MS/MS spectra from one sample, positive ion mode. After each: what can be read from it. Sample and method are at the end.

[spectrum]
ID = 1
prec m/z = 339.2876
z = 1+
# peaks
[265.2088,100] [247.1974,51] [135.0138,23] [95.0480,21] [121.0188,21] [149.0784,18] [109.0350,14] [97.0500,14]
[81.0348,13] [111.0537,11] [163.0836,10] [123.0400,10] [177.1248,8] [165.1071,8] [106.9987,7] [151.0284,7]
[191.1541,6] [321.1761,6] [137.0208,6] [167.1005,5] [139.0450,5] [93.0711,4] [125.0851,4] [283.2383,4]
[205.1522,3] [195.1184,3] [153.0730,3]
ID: Composition C21H39O3+; not identified further. A better scan would help confirm this. Some main peaks are unassigned, so the spectrum may be mixed. Retention time: 1400 s.

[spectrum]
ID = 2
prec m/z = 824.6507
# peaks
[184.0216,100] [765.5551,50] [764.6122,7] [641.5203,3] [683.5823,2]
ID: Ion formula probably C48H91NO7P+. A better scan would help confirm this. Some main peaks are unassigned, so the spectrum may be mixed. Retention time: 1385 s.

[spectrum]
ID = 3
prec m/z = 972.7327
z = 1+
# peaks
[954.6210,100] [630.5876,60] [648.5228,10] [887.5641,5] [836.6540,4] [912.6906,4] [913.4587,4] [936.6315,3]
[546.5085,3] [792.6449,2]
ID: Ion formula probably C54H102NO13+. A better scan would help confirm this. Some main peaks are unassigned, so the spectrum may be mixed. Retention time: 1379 s.

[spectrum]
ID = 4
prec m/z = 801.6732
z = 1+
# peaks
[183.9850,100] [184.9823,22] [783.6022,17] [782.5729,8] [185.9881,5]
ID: Ion formula probably C46H92N2O6P+. What was isolated is the M+2 isotope of that ion. Retention time: 1374 s.

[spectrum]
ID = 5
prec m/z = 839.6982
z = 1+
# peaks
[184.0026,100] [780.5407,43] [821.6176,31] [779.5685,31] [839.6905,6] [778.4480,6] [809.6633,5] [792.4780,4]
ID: Composition C49H96N2O6P+; not identified further. A better scan would help confirm this. Some main peaks are unassigned, so the spectrum may be mixed. Retention time: 1402 s.

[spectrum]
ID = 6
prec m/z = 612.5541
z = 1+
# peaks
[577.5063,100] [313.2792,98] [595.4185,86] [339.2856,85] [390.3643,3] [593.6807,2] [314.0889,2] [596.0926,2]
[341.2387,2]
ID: Composition C37H74NO5+; not identified further. Retention time: 1395 s.

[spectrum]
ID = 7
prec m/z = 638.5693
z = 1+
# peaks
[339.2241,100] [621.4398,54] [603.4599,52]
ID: Composition C39H76NO5+; not identified further. A better scan would help confirm this. Some main peaks are unassigned, so the spectrum may be mixed. Retention time: 1397 s.

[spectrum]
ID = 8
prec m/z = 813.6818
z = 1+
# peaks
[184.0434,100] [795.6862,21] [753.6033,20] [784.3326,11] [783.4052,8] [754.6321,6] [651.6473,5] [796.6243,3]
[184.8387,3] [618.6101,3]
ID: A weak lead: SM 42:2;O2, C47H93N2O6P, [M+H]+. A better scan would help confirm this. Retention time: 1424 s.
Peak formulas, by exact mass: m/z 753.6033 C44H84NO6P+•

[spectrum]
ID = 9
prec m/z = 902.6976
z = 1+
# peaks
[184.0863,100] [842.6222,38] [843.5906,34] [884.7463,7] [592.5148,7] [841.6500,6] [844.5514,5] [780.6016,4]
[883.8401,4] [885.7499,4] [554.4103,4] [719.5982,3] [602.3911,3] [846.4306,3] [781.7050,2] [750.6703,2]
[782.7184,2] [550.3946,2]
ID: Ion formula probably C54H97NO7P+. A better scan would help confirm this. Retention time: 1416 s.

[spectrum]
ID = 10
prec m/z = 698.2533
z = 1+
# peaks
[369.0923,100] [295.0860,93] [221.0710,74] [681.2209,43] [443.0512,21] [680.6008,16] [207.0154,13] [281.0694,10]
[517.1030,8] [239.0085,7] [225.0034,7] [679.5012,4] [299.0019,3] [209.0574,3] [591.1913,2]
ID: Reads as siloxane background ion. A better scan would help confirm this. Retention time: 1382 s.

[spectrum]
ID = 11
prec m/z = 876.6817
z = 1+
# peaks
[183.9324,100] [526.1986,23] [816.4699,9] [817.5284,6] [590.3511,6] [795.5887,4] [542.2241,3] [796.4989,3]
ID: Ion formula probably C52H95NO7P+. A better scan would help confirm this. Some main peaks are unassigned, so the spectrum may be mixed. Retention time: 1421 s.

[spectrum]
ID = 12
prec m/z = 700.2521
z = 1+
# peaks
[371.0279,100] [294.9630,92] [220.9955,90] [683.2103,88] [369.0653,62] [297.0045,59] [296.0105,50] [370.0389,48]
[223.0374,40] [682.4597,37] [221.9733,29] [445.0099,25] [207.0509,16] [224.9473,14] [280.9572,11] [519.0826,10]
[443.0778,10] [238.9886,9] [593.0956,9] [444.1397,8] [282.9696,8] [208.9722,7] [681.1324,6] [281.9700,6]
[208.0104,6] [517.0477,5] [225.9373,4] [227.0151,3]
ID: Reads as siloxane background ion. A better scan would help confirm this. Retention time: 1384 s.

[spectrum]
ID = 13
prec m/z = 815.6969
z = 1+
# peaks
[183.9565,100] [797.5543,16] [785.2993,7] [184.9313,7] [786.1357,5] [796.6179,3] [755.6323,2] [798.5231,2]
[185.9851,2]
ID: Ion formula probably C47H96N2O6P+. This ion alone may not settle the call. Retention time: 1424 s.

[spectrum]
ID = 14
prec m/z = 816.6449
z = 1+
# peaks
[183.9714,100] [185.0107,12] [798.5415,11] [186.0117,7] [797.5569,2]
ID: Ion formula probably C46H91NO8P+. Some main peaks are unassigned, so the spectrum may be mixed. Retention time: 1387 s.

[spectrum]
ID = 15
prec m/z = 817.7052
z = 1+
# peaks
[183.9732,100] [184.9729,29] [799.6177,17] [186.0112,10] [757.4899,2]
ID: Ion formula probably C47H96N2O6P+. What was isolated is the M+2 isotope of that ion. Retention time: 1413 s.

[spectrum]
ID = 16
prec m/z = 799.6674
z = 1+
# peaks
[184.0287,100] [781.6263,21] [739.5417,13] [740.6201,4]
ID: C46H92N2O6P+; most likely C46H91N2O6P as [M+H]+. No structure assigned. A better scan would help confirm this. Retention time: 1384 s.
Peak formulas, by exact mass: m/z 184.0287 C8H9O3P+•

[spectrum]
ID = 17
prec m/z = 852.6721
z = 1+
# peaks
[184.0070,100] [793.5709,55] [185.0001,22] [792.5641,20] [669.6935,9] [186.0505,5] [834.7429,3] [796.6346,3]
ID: A weak lead: PC 42:3, C50H94NO8P, [M+H-H2O]+. What was isolated is the M+2 isotope of that ion. Retention time: 1377 s.

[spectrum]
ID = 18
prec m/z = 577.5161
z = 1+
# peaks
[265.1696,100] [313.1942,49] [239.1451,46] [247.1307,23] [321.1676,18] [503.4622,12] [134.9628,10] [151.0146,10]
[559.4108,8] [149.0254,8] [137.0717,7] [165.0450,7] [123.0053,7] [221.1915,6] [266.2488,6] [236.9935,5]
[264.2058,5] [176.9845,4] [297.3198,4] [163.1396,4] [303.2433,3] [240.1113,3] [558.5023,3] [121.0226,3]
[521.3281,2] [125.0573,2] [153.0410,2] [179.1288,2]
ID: Composition C37H69O4+; not identified further. A better scan would help confirm this. Retention time: 1398 s.

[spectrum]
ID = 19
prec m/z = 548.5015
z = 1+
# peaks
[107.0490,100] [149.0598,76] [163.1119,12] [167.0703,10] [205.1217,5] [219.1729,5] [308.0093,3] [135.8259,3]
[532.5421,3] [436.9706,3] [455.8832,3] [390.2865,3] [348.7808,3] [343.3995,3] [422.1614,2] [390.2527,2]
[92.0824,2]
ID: Likely Irganox 1076, CCCCCCCCCCCCCCCCCCOC(=O)CCc1cc(C(C)(C)C)c(O)c(C(C)(C)C)c1 or a close isomer (C35H62O3, [M+NH4]+). Retention time: 1396 s.
Chance of each structure for C35H62O3 [M+NH4]+: 0.81 Irganox 1076, CCCCCCCCCCCCCCCCCCOC(=O)CCc1cc(C(C)(C)C)c(O)c(C(C)(C)C)c1; 0.19 other
Peak formulas, by exact mass: m/z 107.0490 C7H7O+; m/z 149.0598 C9H9O2+; m/z 163.1119 C11H15O+; m/z 167.0703 C9H11O3+; m/z 205.1217 C13H17O2+

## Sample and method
Organism: Homo sapiens
MS platform: LTQ Velos ETD
Study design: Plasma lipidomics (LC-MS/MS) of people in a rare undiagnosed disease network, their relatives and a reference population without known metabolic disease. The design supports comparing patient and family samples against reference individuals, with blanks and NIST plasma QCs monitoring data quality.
Material: blood plasma
Method: LC-MS/MS lipidomics positive mode
Clinical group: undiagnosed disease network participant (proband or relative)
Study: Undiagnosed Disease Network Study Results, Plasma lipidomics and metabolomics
